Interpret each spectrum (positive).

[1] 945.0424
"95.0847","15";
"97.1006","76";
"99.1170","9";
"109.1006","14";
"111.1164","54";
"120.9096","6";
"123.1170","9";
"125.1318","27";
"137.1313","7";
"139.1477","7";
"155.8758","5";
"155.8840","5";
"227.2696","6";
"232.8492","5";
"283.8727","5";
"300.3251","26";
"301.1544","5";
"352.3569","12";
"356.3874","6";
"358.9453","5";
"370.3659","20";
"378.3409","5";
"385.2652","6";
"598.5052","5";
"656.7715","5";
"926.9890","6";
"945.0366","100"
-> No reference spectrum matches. No confident formula. Fragments with one fitting formula: 139.1477 C10H19+, 137.1313 C10H17+, 125.1318 C9H17+, 123.1170 C9H15+, 111.1164 C8H15+, 109.1006 C8H13+, 99.1170 C7H15+, 97.1006 C7H13+, 95.0847 C7H11+. Retention time: 75.8 min.

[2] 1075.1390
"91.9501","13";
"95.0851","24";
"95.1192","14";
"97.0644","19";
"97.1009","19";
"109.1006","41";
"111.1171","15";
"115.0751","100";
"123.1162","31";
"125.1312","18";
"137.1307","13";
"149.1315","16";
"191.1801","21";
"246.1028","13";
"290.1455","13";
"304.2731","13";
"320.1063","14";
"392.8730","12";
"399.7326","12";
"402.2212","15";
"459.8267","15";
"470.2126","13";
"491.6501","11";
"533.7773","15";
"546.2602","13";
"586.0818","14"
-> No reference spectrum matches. No confident formula. Fragments with one fitting formula: 149.1315 C11H17+, 123.1162 C9H15+, 115.0751 C6H11O2+, 111.1171 C8H15+, 109.1006 C8H13+, 97.1009 C7H13+, 97.0644 C6H9O+, 95.0851 C7H11+. Retention time: 75.9 min.

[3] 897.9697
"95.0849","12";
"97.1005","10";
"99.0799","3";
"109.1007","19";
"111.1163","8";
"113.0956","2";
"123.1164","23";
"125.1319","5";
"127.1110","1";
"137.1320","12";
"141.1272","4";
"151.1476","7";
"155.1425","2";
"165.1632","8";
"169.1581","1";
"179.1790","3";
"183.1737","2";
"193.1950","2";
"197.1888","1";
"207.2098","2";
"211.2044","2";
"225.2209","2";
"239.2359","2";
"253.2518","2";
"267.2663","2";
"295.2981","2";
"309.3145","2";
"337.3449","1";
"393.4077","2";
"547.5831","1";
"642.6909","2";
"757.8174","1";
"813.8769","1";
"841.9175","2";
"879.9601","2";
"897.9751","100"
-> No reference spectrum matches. No confident formula. Fragments with one fitting formula: 169.1581 C11H21O+, 165.1632 C12H21+, 155.1425 C10H19O+, 151.1476 C11H19+, 141.1272 C9H17O+, 137.1320 C10H17+, 125.1319 C9H17+, 123.1164 C9H15+, 113.0956 C7H13O+, 111.1163 C8H15+, 109.1007 C8H13+, 99.0799 C6H11O+, 97.1005 C7H13+, 95.0849 C7H11+. Retention time: 75.9 min.

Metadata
Organism or sample type: Homo sapiens
Instrument: LTQ Orbitrap Velos
Preparation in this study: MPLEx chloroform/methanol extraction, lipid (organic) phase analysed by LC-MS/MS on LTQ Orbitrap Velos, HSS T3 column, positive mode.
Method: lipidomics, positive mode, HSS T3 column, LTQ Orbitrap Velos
Treatment: mock infection
Time: 12 h
Extract: MPLEx chloroform phase (lipids)
Material: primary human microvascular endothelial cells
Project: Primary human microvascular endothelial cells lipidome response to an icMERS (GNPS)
